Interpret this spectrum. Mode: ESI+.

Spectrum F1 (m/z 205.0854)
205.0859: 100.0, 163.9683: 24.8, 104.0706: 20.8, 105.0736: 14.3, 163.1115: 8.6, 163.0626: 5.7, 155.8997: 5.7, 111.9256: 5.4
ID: Tentative composition C12H13O3+. A better scan would help confirm this. RT 1774 s.

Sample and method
Species: Homo sapiens
Acquired on: LTQ Velos ETD
This injection: method: LC-MS/MS lipidomics positive mode; material: blood plasma; clinical group: undiagnosed disease network participant (proband or relative)
Study: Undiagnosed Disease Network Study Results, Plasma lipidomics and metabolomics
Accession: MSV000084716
